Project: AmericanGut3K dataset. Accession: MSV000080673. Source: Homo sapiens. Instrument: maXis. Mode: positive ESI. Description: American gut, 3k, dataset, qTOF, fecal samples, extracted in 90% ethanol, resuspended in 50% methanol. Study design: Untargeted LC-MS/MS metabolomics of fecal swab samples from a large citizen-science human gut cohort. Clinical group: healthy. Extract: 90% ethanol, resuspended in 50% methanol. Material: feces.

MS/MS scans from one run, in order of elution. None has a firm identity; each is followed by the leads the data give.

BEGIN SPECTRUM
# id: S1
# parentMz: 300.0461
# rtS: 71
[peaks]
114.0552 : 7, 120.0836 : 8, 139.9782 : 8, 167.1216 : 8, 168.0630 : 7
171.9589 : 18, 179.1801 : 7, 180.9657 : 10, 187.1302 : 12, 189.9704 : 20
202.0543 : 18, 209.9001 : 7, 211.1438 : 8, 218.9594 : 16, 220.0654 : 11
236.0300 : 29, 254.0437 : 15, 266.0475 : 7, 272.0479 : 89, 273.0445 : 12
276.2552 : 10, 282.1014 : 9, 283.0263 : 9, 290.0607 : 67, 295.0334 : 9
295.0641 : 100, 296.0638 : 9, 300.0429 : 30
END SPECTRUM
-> Mass differences fit CH2O2 + H2O to 236.0300. Low-mass fragments fit 114.0552 C5H8NO2+.

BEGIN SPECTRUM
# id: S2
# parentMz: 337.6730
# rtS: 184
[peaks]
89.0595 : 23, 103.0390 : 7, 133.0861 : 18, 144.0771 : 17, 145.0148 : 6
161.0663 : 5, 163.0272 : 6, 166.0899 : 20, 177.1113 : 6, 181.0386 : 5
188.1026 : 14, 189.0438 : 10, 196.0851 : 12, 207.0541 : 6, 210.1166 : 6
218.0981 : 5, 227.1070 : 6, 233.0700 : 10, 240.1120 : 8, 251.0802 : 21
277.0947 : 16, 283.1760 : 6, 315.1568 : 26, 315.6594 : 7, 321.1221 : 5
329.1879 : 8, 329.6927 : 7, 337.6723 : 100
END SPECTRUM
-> Low-mass fragments fit 103.0390 C4H7O3+, 89.0595 C4H9O2+. Possible markers: 89.0595 (polyethylene glycol unit).

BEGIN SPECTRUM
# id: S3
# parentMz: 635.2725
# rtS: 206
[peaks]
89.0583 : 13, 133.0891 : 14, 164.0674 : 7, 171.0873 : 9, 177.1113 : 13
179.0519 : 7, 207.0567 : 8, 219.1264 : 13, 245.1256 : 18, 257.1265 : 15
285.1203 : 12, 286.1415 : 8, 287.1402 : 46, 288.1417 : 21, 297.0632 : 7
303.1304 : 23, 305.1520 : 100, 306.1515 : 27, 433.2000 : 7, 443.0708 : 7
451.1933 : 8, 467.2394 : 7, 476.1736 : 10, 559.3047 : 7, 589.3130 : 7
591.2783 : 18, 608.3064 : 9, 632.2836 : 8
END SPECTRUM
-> C33H39N4O9+; most likely C33H38N4O9 as [M+H]+. No structure assigned. A better scan would help confirm this.
Peak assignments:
m/z 171.0873 C6H11N4O2+
m/z 257.1265 C15H17N2O2+
m/z 303.1304 C11H19N4O6+
m/z 305.1520 C21H21O2+
m/z 433.2000 C27H29O5+
m/z 451.1933 C23H31O9+
m/z 591.2783 C32H39N4O7+

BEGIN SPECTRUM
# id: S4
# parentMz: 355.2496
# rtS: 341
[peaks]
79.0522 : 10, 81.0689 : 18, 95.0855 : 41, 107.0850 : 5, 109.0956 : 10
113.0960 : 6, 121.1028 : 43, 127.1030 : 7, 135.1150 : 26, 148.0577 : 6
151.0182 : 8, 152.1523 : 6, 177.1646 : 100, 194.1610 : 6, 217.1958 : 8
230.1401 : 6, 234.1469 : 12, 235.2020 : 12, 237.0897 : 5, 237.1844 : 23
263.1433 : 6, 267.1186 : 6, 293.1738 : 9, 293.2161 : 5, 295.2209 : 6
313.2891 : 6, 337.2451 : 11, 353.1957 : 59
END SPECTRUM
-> Ion formula probably C20H35O5+. A better scan would help confirm this.

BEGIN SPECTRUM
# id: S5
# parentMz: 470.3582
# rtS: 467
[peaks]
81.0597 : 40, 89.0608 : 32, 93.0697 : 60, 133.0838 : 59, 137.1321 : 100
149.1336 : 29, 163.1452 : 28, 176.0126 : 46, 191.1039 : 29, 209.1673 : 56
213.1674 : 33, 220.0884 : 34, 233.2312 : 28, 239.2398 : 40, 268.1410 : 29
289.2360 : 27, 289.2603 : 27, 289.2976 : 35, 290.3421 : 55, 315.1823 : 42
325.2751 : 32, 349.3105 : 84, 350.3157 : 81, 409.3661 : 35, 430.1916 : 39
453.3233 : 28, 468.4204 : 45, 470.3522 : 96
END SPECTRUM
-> Low-mass fragments fit 137.1321 C10H17+, 93.0697 C7H9+.

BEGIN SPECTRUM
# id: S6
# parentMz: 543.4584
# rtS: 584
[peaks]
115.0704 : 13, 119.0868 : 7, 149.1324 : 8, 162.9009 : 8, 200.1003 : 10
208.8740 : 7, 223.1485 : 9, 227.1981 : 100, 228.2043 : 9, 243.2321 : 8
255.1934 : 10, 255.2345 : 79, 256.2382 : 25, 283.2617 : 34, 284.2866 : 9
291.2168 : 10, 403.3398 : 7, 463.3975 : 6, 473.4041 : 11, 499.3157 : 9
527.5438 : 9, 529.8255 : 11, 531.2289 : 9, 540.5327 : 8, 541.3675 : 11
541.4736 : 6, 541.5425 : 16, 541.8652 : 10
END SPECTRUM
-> Ion formula probably C32H63O6+. A better scan would help confirm this. Some main peaks are unassigned, so the spectrum may be mixed.
